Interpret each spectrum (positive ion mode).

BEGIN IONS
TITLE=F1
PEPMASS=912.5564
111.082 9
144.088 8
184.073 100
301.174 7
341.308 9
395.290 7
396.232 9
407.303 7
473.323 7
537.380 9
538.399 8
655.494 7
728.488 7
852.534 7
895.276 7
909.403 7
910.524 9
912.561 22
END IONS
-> Ion formula probably C48H83NO13P+. A better scan would help confirm this. RT = 504 s.
Fragment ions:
- 537.380 C31H53O7+
- 852.534 C46H79NO11P+ (loss of C2H4O2)
- 912.561 precursor

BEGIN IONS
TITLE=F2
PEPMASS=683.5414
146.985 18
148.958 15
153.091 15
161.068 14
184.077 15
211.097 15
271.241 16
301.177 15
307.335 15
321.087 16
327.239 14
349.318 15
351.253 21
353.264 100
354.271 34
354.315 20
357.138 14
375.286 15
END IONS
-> Ion formula probably C38H76NaO8+. A better scan would help confirm this. RT = 511 s

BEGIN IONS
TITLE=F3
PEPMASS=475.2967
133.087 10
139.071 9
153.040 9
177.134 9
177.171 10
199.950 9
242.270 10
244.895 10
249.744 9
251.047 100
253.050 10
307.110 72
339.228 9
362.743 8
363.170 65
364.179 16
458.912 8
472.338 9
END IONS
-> Ion C28H44O4P+, likely [M+H]+ of C28H43O4P; structure open. Class: Organic phosphoric acids and derivatives. RT = 521 s.
Ranked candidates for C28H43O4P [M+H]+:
- 20% CC(C)(C)CC(C)(C)c1ccc(OP(=O)(O)Oc2ccc(C(C)(C)CC(C)(C)C)cc2)cc1
- 18% bis(4-tert-butylphenyl) 2-ethylhexyl phosphate, CCCCC(CC)COP(=O)(Oc1ccc(C(C)(C)C)cc1)Oc1ccc(C(C)(C)C)cc1
- 4% bis(2,4-ditert-butylphenyl) hydrogen phosphate, CC(C)(C)c1ccc(OP(=O)(O)Oc2ccc(C(C)(C)C)cc2C(C)(C)C)c(C(C)(C)C)c1
- 4% bis(4-octylphenyl) hydrogen phosphate, CCCCCCCCc1ccc(OP(=O)(O)Oc2ccc(CCCCCCCC)cc2)cc1
- 3% 2-hexyldecyl diphenyl phosphate, CCCCCCCCC(CCCCCC)COP(=O)(Oc1ccccc1)Oc1ccccc1
- 51% something else
Fragment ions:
- 251.047 C12H12O4P+
- 307.110 C16H20O4P+ (loss of C12H24)
- 363.170 C20H28O4P+ (loss of C8H16)
- 364.179 C20H29O4P+•

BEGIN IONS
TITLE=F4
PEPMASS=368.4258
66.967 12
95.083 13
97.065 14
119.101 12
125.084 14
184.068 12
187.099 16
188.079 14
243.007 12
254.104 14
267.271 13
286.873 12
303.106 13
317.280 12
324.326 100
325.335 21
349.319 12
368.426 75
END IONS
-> Not annotated. RT = 523 s

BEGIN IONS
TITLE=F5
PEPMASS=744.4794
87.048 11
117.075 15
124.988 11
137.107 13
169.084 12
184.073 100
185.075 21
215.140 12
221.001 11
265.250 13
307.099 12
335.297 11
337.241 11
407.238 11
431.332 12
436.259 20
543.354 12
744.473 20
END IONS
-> Ion formula probably C39H71NO10P+. RT = 526 s.
Fragment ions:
- 335.297 C22H39O2+
- 337.241 C23H31NO+•
- 407.238 C30H31O+
- 744.473 precursor

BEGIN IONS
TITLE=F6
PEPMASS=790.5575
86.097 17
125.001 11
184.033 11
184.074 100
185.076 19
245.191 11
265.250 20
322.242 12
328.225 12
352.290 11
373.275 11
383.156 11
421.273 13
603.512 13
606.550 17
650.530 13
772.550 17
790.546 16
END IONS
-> Likely the lipid PC 34:2;O2 (C42H80NO10P, [M+H]+). RT = 528 s.
Fragment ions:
- 86.097 C5H12N+
- 245.191 C17H25O+
- 373.275 C24H37O3+
- 603.512 C35H72O5P+ (loss of C7H9NO5)
- 650.530 C39H73NO4P+ (loss of C3H8O6)
- 772.550 C42H79NO9P+ (loss of H2O)

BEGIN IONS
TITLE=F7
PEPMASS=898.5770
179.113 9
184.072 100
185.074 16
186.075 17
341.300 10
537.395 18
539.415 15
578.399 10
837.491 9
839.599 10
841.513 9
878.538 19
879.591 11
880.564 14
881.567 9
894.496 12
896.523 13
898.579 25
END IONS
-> Ion formula probably C48H85NO12P+. RT = 529 s

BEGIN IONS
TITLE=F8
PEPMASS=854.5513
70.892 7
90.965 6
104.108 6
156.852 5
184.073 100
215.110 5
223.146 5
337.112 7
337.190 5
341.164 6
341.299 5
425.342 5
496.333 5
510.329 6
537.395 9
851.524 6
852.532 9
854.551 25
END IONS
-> Ion C46H81NO11P+, likely [M+H]+ of C46H80NO11P; structure open. Class: Glycerophospholipids. RT = 533 s.
Ranked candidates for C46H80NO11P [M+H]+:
- 6% PC(18:4(6Z,9Z,12Z,15Z)/PGF1alpha), CCC=CCC=CCC=CCC=CCCCCC(=O)OCC(COP(=O)([O-])OCC[N+](C)(C)C)OC(=O)CCCCCCC1C(O)CC(O)C1C=CC(O)CCCCC
- 94% something else
Fragment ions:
- 223.146 C10H24O3P+
- 425.342 C29H45O2+
- 537.395 C35H53O4+
- 854.551 precursor

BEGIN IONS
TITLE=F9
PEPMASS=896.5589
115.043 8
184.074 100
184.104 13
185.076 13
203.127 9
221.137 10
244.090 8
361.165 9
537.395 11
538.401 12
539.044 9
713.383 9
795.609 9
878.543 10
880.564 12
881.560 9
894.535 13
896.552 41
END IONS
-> Ion formula probably C48H83NO12P+. A better scan would help confirm this. RT = 533 s.
Fragment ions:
- 203.127 C10H19O4+
- 361.165 C20H25O6+
- 538.401 C31H57NO4P+

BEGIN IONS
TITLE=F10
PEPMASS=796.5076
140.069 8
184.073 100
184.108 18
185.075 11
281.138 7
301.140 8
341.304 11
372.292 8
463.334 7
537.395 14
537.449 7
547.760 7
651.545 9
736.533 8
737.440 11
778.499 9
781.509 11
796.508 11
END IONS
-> Ion formula probably C43H75NO10P+. A better scan would help confirm this. RT = 534 s.
Fragment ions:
- 281.138 C15H21O5+
- 301.140 C11H26O7P+
- 341.304 C21H41O3+
- 463.334 C28H48O3P+
- 537.395 C35H53O4+
- 737.440 C40H66O10P+ (loss of C3H9N)
- 778.499 C43H73NO9P+ (loss of H2O)
- 796.508 precursor

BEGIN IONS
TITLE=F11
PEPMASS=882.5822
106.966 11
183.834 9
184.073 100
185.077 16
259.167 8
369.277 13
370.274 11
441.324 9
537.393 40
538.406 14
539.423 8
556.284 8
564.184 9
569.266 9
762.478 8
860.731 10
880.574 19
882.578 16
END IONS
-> Ion formula probably C48H85NO11P+. RT = 535 s.
Ranked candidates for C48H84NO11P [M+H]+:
- 10% PC(PGF2alpha/20:3(5Z,8Z,11Z)), CCCCCCCCC=CCC=CCC=CCCCC(=O)OC(COC(=O)CCCC=CCC1C(O)CC(O)C1C=CC(O)CCCCC)COP(=O)([O-])OCC[N+](C)(C)C
- 4% CCC=CCC=CCC=CCC=CCCCCCCC(=O)OCC(COP(=O)([O-])OCC[N+](C)(C)C)OC(=O)CCCCCCC1C(O)CC(O)C1C=CC(O)CCCCC
- 86% something else
Fragment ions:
- 539.423 C32H60O4P+

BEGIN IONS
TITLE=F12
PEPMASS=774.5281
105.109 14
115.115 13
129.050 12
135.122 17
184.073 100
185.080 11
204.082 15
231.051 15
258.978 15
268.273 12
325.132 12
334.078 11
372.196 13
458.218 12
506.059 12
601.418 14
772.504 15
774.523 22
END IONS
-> Likely the lipid PS 35:2 (C41H76NO10P, [M+H]+). RT = 537 s

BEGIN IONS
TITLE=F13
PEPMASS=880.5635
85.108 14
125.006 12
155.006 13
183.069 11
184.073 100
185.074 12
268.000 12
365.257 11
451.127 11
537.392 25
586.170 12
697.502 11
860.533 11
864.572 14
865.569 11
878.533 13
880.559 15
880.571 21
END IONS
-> Ion formula probably C48H83NO11P+. A better scan would help confirm this. RT = 537 s.
Fragment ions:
- 268.000 C10H7NO6P+
- 365.257 C21H35NO4+•
- 880.559 precursor
- 880.571 precursor

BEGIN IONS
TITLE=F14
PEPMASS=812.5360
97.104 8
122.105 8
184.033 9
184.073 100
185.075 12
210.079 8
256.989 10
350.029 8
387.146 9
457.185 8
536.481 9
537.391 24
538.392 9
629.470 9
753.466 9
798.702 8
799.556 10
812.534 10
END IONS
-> Ion formula probably C42H80NNaO10P+. A better scan would help confirm this. RT = 540 s.
Fragment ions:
- 537.391 C28H58O7P+
- 753.466 C39H71NaO10P+ (loss of C3H9N)
- 812.534 precursor

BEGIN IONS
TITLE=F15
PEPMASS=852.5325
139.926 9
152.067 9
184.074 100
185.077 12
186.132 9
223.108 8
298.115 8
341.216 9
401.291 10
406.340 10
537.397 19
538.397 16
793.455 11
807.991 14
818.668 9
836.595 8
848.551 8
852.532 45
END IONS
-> Ion formula probably C46H79NO11P+. A better scan would help confirm this. RT = 545 s.
Fragment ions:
- 341.216 C15H33O8+
- 401.291 C22H41O6+
- 852.532 precursor

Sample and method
Species: Mus musculus
Instrument: maXis
Sex: female
Extract: ethanol-water (9:1)
Genotype: germ free
Method: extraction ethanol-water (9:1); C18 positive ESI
Health: healthy
Title: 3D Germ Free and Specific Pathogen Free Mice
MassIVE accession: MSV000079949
